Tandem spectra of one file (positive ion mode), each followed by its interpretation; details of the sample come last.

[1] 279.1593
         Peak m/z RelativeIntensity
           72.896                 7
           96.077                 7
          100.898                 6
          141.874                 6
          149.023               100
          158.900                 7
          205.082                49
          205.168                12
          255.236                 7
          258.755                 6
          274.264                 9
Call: C16H23O4+; most likely C16H22O4 as [M+H]+. No structure assigned. This scan alone may not settle the call. tR 525 s.
Ranked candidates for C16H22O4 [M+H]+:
0.25 Dibutyl phthalate, CCCCOC(=O)c1ccccc1C(=O)OCCCC
0.08 Diisobutyl phthalate, CC(C)COC(=O)c1ccccc1C(=O)OCC(C)C
0.03 di-sec-butyl phthalate, CCC(C)OC(=O)c1ccccc1C(=O)OC(C)CC
0.03 MEHP, CCCCC(CC)COC(=O)c1ccccc1C(=O)O
0.61 not listed

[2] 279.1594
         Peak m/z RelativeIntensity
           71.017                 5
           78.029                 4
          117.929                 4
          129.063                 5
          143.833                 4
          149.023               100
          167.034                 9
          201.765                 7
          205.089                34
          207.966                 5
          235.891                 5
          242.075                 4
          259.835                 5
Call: C16H23O4+; most likely C16H22O4 as [M+H]+. No structure assigned. Class: Benzene and substituted derivatives. This scan alone may not settle the call. tR 189 s.
Ranked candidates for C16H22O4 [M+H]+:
0.31 Dibutyl phthalate, CCCCOC(=O)c1ccccc1C(=O)OCCCC
0.03 Diisobutyl phthalate, CC(C)COC(=O)c1ccccc1C(=O)OCC(C)C
0.66 not listed

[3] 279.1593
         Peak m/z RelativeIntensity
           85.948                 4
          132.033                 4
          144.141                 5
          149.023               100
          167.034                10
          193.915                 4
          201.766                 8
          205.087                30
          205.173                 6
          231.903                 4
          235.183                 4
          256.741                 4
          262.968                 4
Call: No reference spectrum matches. Formula candidates: C16H23O4+ (score 0.11, explains 33%). tR 156 s.

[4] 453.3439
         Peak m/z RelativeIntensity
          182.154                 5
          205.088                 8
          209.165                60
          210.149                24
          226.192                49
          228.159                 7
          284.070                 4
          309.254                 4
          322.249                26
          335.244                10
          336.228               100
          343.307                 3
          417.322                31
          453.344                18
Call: Tentative composition C24H45N4O4+. tR 144 s.

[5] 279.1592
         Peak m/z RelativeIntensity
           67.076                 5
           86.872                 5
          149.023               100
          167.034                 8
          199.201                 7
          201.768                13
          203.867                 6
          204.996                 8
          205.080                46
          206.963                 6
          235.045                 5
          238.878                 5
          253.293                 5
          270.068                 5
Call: C16H23O4+; most likely C16H22O4 as [M+H]+. No structure assigned. Class: Benzene and substituted derivatives. This scan alone may not settle the call. tR 123 s.
Ranked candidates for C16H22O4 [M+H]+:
0.25 Dibutyl phthalate, CCCCOC(=O)c1ccccc1C(=O)OCCCC
0.08 Diisobutyl phthalate, CC(C)COC(=O)c1ccccc1C(=O)OCC(C)C
0.03 di-sec-butyl phthalate, CCC(C)OC(=O)c1ccccc1C(=O)OC(C)CC
0.03 MEHP, CCCCC(CC)COC(=O)c1ccccc1C(=O)O
0.61 not listed

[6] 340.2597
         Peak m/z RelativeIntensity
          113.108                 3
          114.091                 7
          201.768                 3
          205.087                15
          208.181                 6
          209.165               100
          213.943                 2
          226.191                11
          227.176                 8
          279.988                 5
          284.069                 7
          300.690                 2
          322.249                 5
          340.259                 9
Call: [M+H]+ of C18H33N3O3; best candidate, uncertain: O=C1CCCCCNC(=O)CCCCCNC(=O)CCCCCN1. tR 116 s.
Ranked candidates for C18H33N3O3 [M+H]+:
0.57 O=C1CCCCCNC(=O)CCCCCNC(=O)CCCCCN1
0.43 not listed

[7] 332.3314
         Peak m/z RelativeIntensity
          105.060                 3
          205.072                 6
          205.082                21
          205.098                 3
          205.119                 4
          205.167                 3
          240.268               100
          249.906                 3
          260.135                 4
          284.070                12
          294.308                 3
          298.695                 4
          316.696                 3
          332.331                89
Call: Tentatively Benzyl-dimethyl-tetradecylammonium, CCCCCCCCCCCCCC[N+](C)(C)Cc1ccccc1 or a related isomer (C23H42N, [M]+). tR 1427 s.
Ranked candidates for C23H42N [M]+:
0.39 Benzyl-dimethyl-tetradecylammonium, CCCCCCCCCCCCCC[N+](C)(C)Cc1ccccc1
0.61 not listed

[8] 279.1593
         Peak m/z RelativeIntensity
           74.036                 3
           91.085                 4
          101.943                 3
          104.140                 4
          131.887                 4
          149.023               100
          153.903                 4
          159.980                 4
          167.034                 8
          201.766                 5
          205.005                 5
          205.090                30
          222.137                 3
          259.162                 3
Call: C16H23O4+; most likely C16H22O4 as [M+H]+. No structure assigned. Class: Benzene and substituted derivatives. This scan alone may not settle the call. tR 225 s.
Ranked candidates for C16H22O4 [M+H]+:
0.25 Dibutyl phthalate, CCCCOC(=O)c1ccccc1C(=O)OCCCC
0.08 Diisobutyl phthalate, CC(C)COC(=O)c1ccccc1C(=O)OCC(C)C
0.03 di-sec-butyl phthalate, CCC(C)OC(=O)c1ccccc1C(=O)OC(C)CC
0.03 MEHP, CCCCC(CC)COC(=O)c1ccccc1C(=O)O
0.61 not listed

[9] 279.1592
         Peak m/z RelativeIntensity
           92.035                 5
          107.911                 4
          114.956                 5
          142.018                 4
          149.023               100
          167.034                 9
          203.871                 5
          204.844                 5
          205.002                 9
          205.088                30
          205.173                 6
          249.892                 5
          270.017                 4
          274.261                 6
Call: C16H23O4+; most likely C16H22O4 as [M+H]+. No structure assigned. Class: Benzene and substituted derivatives. This scan alone may not settle the call. tR 292 s.
Ranked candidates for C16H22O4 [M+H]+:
0.27 Dibutyl phthalate, CCCCOC(=O)c1ccccc1C(=O)OCCCC
0.09 Diisobutyl phthalate, CC(C)COC(=O)c1ccccc1C(=O)OCC(C)C
0.03 di-sec-butyl phthalate, CCC(C)OC(=O)c1ccccc1C(=O)OC(C)CC
0.03 MEHP, CCCCC(CC)COC(=O)c1ccccc1C(=O)O
0.58 not listed

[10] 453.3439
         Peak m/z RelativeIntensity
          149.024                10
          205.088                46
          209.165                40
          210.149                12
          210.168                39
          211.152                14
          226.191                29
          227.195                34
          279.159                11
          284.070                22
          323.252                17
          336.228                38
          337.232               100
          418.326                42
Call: Tentative composition C24H45N4O4+. This scan alone may not settle the call. Some main peaks are unassigned, so the spectrum may be mixed. tR 145 s.

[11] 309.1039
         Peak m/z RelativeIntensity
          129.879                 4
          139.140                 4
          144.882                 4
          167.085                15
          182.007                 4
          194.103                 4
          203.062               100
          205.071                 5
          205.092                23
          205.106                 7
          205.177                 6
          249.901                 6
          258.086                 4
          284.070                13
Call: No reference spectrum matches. Formula candidates: C19H18O2P+ (score 0.19, explains 29%). tR 473 s.

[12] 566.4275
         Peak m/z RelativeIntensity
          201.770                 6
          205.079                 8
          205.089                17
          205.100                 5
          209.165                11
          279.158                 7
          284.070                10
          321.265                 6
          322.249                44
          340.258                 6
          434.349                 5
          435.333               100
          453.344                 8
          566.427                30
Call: Tentative composition C30H56N5O5+. tR 119 s.

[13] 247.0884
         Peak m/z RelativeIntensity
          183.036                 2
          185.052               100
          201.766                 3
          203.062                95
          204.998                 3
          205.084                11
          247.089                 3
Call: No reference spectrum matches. Formula candidates: C14H16O2P+ (score 0.28, explains 47%). tR 261 s.

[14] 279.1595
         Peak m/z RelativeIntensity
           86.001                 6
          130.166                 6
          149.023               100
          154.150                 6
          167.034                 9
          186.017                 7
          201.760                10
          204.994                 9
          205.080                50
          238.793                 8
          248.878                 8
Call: C16H23O4+; most likely C16H22O4 as [M+H]+. No structure assigned. Class: Benzene and substituted derivatives. This scan alone may not settle the call. tR 628 s.
Ranked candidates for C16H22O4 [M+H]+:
0.27 Dibutyl phthalate, CCCCOC(=O)c1ccccc1C(=O)OCCCC
0.09 Diisobutyl phthalate, CC(C)COC(=O)c1ccccc1C(=O)OCC(C)C
0.03 di-sec-butyl phthalate, CCC(C)OC(=O)c1ccccc1C(=O)OC(C)CC
0.03 MEHP, CCCCC(CC)COC(=O)c1ccccc1C(=O)O
0.58 not listed

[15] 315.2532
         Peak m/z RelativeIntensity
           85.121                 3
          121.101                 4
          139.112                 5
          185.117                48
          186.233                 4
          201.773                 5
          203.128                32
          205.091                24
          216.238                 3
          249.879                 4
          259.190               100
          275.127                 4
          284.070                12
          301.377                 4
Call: Tentatively Dibutyl sebacate, CCCCOC(=O)CCCCCCCCC(=O)OCCCC or a related isomer (C18H34O4, [M+H]+). This scan alone may not settle the call. tR 1741 s.
Ranked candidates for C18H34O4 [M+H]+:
0.37 Dibutyl sebacate, CCCCOC(=O)CCCCCCCCC(=O)OCCCC
0.05 bis(2-methylpropyl) decanedioate, CC(C)COC(=O)CCCCCCCCC(=O)OCC(C)C
0.58 not listed

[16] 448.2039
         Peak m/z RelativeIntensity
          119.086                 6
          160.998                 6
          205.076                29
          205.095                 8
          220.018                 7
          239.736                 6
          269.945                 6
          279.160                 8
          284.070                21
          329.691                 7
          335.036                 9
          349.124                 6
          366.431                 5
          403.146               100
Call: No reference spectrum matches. Formula: undetermined. Losses from the precursor: C2H7N to 403.146. Small ions: 119.086 C9H11+. tR 719 s.

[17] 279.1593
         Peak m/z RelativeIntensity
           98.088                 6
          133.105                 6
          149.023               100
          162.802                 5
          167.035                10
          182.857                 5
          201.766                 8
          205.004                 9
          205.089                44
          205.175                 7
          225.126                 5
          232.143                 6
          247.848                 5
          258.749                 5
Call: C16H23O4+; most likely C16H22O4 as [M+H]+. No structure assigned. Class: Benzene and substituted derivatives. This scan alone may not settle the call. tR 323 s.
Ranked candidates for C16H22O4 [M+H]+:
0.14 Dibutyl phthalate, CCCCOC(=O)c1ccccc1C(=O)OCCCC
0.03 Diisobutyl phthalate, CC(C)COC(=O)c1ccccc1C(=O)OCC(C)C
0.03 Octyl hydrogen phthalate, CCCCCCCCOC(=O)c1ccccc1C(=O)O
0.80 not listed

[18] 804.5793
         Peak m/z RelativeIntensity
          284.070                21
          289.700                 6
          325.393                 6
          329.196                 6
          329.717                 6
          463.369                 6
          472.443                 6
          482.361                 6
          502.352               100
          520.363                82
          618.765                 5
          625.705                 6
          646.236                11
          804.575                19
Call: C50H78NO7+; most likely C50H77NO7 as [M+H]+. No structure assigned. tR 1156 s.

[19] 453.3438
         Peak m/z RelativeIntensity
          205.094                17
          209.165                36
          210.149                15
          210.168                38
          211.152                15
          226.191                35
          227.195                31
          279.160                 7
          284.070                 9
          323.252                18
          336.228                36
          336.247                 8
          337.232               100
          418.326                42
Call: Tentative composition C24H45N4O4+. This scan alone may not settle the call. Some main peaks are unassigned, so the spectrum may be mixed. tR 113 s.

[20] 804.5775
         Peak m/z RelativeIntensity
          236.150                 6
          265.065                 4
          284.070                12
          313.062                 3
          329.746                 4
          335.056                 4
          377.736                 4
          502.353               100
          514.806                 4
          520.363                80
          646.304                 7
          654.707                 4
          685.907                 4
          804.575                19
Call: C50H78NO7+; most likely C50H77NO7 as [M+H]+. No structure assigned. This scan alone may not settle the call. tR 2190 s.

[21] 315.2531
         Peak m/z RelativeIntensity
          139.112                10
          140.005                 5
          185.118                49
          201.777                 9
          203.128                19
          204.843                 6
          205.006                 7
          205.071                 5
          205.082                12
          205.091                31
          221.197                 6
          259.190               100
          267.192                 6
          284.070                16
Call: Tentatively Dibutyl sebacate, CCCCOC(=O)CCCCCCCCC(=O)OCCCC or a related isomer (C18H34O4, [M+H]+). Class: Fatty Acyls. This scan alone may not settle the call. tR 1806 s.
Ranked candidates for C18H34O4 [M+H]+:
0.37 Dibutyl sebacate, CCCCOC(=O)CCCCCCCCC(=O)OCCCC
0.05 bis(2-methylpropyl) decanedioate, CC(C)COC(=O)CCCCCCCCC(=O)OCC(C)C
0.58 not listed

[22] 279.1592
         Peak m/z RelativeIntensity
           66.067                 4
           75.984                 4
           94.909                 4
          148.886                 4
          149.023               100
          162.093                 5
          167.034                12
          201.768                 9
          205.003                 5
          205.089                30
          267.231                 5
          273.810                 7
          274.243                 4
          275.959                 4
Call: C16H23O4+; most likely C16H22O4 as [M+H]+. No structure assigned. This scan alone may not settle the call. tR 256 s.
Ranked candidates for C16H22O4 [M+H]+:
0.08 Dibutyl phthalate, CCCCOC(=O)c1ccccc1C(=O)OCCCC
0.03 Diisobutyl phthalate, CC(C)COC(=O)c1ccccc1C(=O)OCC(C)C
0.89 not listed

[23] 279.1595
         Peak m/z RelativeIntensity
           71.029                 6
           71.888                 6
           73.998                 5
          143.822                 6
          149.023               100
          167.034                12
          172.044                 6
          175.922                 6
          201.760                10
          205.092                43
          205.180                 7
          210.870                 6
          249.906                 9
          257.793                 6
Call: C16H23O4+; most likely C16H22O4 as [M+H]+. No structure assigned. Class: Benzene and substituted derivatives. tR 359 s.
Ranked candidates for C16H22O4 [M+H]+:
0.13 Dibutyl phthalate, CCCCOC(=O)c1ccccc1C(=O)OCCCC
0.06 Diisobutyl phthalate, CC(C)COC(=O)c1ccccc1C(=O)OCC(C)C
0.81 not listed

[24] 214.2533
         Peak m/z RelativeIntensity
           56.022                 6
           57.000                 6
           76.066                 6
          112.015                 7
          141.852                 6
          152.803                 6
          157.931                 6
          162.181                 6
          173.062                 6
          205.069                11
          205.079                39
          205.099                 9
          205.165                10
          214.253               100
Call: Tentative composition C14H32N+. This scan alone may not settle the call. tR 978 s.

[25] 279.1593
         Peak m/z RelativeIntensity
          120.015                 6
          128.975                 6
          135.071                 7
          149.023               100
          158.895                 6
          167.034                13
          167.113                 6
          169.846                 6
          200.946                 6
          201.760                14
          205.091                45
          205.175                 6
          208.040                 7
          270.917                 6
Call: C16H23O4+; most likely C16H22O4 as [M+H]+. No structure assigned. Class: Benzene and substituted derivatives. tR 427 s.
Ranked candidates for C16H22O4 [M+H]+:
0.29 Dibutyl phthalate, CCCCOC(=O)c1ccccc1C(=O)OCCCC
0.04 Diisobutyl phthalate, CC(C)COC(=O)c1ccccc1C(=O)OCC(C)C
0.67 not listed

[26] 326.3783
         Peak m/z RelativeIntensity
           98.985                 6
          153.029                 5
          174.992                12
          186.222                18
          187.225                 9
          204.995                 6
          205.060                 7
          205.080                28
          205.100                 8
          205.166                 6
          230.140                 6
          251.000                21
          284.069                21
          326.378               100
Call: Tentative composition C22H48N+. This scan alone may not settle the call. tR 1536 s.

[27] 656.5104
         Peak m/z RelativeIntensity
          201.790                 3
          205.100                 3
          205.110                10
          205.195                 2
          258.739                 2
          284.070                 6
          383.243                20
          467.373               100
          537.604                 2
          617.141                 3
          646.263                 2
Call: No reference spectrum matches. Formula candidates: C37H70NO8+ (score 0.10, explains 51%). tR 2171 s.

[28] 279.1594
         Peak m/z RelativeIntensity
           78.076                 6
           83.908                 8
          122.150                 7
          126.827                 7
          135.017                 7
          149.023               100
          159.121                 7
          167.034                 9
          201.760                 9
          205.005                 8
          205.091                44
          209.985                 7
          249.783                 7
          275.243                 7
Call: C16H23O4+; most likely C16H22O4 as [M+H]+. No structure assigned. Class: Benzene and substituted derivatives. This scan alone may not settle the call. tR 393 s.
Ranked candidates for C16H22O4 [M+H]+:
0.11 Dibutyl phthalate, CCCCOC(=O)c1ccccc1C(=O)OCCCC
0.03 Diisobutyl phthalate, CC(C)COC(=O)c1ccccc1C(=O)OCC(C)C
0.86 not listed

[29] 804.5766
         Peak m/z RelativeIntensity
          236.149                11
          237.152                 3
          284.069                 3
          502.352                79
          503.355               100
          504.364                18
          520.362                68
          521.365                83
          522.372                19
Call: Ion formula C50H78NO7+; adduct and structure open. tR 2213 s.

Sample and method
Organism or sample type: Chlorella sorokiniana
Instrument: LTQ Orbitrap
Preparation in this study: Microalgal cultures extracted with ethyl acetate, methanol, butanol, butanol:dichloromethane (1:1) or acetonitrile; analysed by LC-MS on an LTQ Orbitrap.
Sample metadata: material: culture; extract: butanol:dichloromethane (1:1)
Data set: Thesis - Chapter 3: Extraction Solvent
